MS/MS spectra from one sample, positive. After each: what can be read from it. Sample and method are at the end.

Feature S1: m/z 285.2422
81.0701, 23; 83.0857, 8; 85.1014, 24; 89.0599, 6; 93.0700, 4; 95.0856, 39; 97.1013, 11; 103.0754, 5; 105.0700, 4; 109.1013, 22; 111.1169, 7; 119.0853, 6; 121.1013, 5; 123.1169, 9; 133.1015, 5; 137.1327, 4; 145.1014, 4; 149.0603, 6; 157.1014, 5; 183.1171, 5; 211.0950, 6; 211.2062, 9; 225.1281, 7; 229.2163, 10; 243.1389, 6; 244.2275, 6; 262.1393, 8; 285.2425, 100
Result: Small ions: 137.1327 C10H17+, 123.1169 C9H15+, 111.1169 C8H15+, 109.1013 C8H13+, 103.0754 C5H11O2+, 97.1013 C7H13+, 95.0856 C7H11+, 89.0599 C4H9O2+, 85.1014 C6H13+, 83.0857 C6H11+, 81.0701 C6H9+. Commonly read as 89.0599 (polyethylene glycol unit), though other structures fit. No formula scored well. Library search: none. Retention time: 9.8 min.

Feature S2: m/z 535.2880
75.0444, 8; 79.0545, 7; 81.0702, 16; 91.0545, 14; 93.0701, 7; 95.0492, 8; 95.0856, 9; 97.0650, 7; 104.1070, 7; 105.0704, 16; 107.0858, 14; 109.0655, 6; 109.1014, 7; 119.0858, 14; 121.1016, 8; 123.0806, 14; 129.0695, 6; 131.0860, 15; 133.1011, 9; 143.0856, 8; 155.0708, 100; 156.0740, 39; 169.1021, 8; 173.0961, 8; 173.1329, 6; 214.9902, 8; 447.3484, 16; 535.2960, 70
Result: Small ions: 173.1329 C13H17+, 155.0708 C8H11O3+, 143.0856 C11H11+, 133.1011 C10H13+, 131.0860 C10H11+, 129.0695 C10H9+, 123.0806 C8H11O+, 121.1016 C9H13+, 119.0858 C9H11+, 109.1014 C8H13+, 107.0858 C8H11+, 105.0704 C8H9+, 104.1070 C5H14NO+, 97.0650 C6H9O+, 95.0856 C7H11+, 95.0492 C6H7O+, 93.0701 C7H9+, 91.0545 C7H7+, 81.0702 C6H9+, 79.0545 C6H7+, 75.0444 C3H7O2+. No formula scored well. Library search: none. Retention time: 9.8 min.

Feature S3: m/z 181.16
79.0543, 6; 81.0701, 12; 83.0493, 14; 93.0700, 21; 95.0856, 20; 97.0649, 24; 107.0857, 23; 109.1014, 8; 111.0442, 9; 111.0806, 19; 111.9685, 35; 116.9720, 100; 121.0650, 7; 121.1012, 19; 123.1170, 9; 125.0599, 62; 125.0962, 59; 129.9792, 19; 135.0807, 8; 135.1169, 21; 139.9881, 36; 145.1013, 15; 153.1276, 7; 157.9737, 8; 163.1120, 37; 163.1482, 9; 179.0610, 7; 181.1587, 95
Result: Small ions: 163.1482 C12H19+, 153.1276 C10H17O+, 135.1169 C10H15+, 125.0962 C8H13O+, 123.1170 C9H15+, 121.1012 C9H13+, 111.0806 C7H11O+, 109.1014 C8H13+, 107.0857 C8H11+, 97.0649 C6H9O+, 95.0856 C7H11+, 93.0700 C7H9+, 83.0493 C5H7O+, 81.0701 C6H9+, 79.0543 C6H7+. No formula scored well. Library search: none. Retention time: 9.8 min.

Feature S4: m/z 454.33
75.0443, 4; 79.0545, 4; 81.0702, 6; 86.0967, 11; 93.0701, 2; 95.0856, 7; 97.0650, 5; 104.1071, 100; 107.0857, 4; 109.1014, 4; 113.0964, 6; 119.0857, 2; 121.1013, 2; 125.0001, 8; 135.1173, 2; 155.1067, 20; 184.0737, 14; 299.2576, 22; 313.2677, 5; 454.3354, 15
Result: Small ions: 155.1067 C9H15O2+, 113.0964 C7H13O+, 104.1071 C5H14NO+, 95.0856 C7H11+, 86.0967 C5H12N+, 81.0702 C6H9+. Commonly read as 104.1071 (choline), though other structures fit. No formula scored well. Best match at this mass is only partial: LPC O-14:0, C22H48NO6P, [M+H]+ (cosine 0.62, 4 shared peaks). Retention time: 9.9 min.

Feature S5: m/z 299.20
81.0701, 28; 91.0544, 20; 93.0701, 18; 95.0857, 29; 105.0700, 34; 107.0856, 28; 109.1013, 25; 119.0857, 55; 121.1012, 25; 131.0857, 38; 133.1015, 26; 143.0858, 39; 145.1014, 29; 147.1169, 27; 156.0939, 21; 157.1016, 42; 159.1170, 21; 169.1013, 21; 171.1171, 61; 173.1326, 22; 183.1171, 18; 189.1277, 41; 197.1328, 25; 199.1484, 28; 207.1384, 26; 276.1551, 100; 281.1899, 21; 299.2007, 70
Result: Small ions: 173.1326 C13H17+, 171.1171 C13H15+, 169.1013 C13H13+, 159.1170 C12H15+, 157.1016 C12H13+, 147.1169 C11H15+, 145.1014 C11H13+, 143.0858 C11H11+, 133.1015 C10H13+, 131.0857 C10H11+, 121.1012 C9H13+, 119.0857 C9H11+, 109.1013 C8H13+, 107.0856 C8H11+, 105.0700 C8H9+, 95.0857 C7H11+, 93.0701 C7H9+, 91.0544 C7H7+, 81.0701 C6H9+. Commonly read as 91.0544 (benzyl or tropylium), though other structures fit. No formula scored well. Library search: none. Retention time: 9.9 min.

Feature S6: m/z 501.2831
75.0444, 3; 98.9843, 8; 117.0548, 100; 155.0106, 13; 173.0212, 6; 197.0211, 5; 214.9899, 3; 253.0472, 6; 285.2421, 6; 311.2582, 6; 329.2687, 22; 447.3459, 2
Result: Small ions: 117.0548 C5H9O3+. No formula scored well. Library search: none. Retention time: 9.9 min.

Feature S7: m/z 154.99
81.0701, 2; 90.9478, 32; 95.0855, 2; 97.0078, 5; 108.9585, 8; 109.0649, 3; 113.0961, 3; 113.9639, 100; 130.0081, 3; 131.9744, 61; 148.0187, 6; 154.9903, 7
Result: Likely iron adduct ion: FeC4H7N2O+. Retention time: 9.9 min.

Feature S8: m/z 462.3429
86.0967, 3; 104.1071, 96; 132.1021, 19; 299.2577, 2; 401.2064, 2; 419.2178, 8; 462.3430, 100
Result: Small ions: 132.1021 C6H14NO2+, 104.1071 C5H14NO+. Commonly read as 104.1071 (choline), though other structures fit. No formula scored well. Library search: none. Retention time: 9.9 min.

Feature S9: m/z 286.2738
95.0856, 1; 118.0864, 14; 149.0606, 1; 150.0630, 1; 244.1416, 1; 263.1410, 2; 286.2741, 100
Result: Small ions: 118.0864 C5H12NO2+. No formula scored well. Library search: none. Retention time: 9.9 min.

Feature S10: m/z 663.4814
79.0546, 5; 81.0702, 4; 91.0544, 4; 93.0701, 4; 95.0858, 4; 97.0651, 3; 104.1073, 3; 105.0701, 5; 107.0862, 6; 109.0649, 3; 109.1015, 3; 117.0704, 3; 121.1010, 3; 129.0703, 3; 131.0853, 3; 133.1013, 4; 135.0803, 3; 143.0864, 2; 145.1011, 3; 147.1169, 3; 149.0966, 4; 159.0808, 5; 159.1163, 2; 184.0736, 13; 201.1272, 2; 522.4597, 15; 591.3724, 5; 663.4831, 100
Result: Small ions: 149.0966 C10H13O+, 147.1169 C11H15+, 145.1011 C11H13+, 135.0803 C9H11O+, 133.1013 C10H13+, 131.0853 C10H11+, 129.0703 C10H9+, 121.1010 C9H13+, 117.0704 C9H9+, 109.1015 C8H13+, 109.0649 C7H9O+, 107.0862 C8H11+, 105.0701 C8H9+, 104.1073 C5H14NO+, 97.0651 C6H9O+, 95.0858 C7H11+, 93.0701 C7H9+, 91.0544 C7H7+, 81.0702 C6H9+, 79.0546 C6H7+. Commonly read as 104.1073 (choline), 91.0544 (benzyl or tropylium), though other structures fit. No formula scored well. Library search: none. Retention time: 9.9 min.

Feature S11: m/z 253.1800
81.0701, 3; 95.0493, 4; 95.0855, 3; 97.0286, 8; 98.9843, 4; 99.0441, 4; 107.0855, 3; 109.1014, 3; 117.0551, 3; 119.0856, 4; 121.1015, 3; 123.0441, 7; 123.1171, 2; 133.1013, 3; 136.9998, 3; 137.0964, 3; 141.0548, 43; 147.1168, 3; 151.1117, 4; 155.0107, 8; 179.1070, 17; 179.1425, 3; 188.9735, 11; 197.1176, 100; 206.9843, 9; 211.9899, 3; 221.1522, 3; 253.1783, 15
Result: Small ions: 141.0548 C7H9O3+, 123.0441 C7H7O2+, 97.0286 C5H5O2+. No formula scored well. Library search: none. Retention time: 9.9 min.

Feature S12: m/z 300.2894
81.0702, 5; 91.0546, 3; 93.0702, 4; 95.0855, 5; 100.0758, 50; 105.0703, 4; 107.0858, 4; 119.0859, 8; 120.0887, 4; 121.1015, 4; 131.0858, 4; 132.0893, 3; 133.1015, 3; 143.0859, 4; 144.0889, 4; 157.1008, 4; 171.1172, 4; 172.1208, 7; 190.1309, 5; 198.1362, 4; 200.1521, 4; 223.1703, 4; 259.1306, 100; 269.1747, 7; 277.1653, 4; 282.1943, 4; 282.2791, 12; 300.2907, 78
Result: Small ions: 100.0758 C5H10NO+, 81.0702 C6H9+. No formula scored well. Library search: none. Retention time: 10.0 min.

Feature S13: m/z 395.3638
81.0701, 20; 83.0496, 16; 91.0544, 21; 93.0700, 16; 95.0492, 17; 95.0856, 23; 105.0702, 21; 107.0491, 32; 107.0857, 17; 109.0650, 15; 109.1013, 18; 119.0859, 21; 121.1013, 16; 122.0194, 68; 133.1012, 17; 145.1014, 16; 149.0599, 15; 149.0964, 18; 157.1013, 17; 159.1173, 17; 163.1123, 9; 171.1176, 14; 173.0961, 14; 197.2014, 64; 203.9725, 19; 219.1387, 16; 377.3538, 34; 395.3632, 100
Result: Small ions: 171.1176 C13H15+, 163.1123 C11H15O+, 159.1173 C12H15+, 157.1013 C12H13+, 149.0964 C10H13O+, 145.1014 C11H13+, 133.1012 C10H13+, 121.1013 C9H13+, 119.0859 C9H11+, 109.1013 C8H13+, 109.0650 C7H9O+, 107.0857 C8H11+, 107.0491 C7H7O+, 105.0702 C8H9+, 95.0856 C7H11+, 95.0492 C6H7O+, 93.0700 C7H9+, 91.0544 C7H7+, 83.0496 C5H7O+, 81.0701 C6H9+. Commonly read as 91.0544 (benzyl or tropylium), though other structures fit. No formula scored well. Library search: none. Retention time: 10.0 min.

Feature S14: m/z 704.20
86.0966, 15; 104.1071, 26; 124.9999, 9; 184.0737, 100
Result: Small ions: 104.1071 C5H14NO+, 86.0966 C5H12N+. Commonly read as 104.1071 (choline), though other structures fit. No formula scored well. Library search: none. Retention time: 10.0 min.

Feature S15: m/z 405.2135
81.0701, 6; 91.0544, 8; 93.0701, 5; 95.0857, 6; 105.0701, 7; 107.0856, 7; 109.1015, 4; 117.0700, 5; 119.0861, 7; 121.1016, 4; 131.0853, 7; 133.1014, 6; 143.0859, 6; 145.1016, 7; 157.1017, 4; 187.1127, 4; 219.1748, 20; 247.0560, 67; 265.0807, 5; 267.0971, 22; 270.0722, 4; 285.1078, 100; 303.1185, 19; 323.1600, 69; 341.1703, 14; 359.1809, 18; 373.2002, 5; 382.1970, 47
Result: Small ions: 145.1016 C11H13+, 143.0859 C11H11+, 133.1014 C10H13+, 131.0853 C10H11+, 119.0861 C9H11+, 107.0856 C8H11+, 105.0701 C8H9+, 95.0857 C7H11+, 93.0701 C7H9+, 91.0544 C7H7+, 81.0701 C6H9+. No formula scored well. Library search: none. Retention time: 10.0 min.

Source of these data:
Source given for the study: Pseudonitzschia
Instrument: Q-Exactive
Sample: material: coastal seawater dissolved organic matter; setting: coastal seawater site; extract: unfiltered
Study: Pseudonitzschia Metabolomes
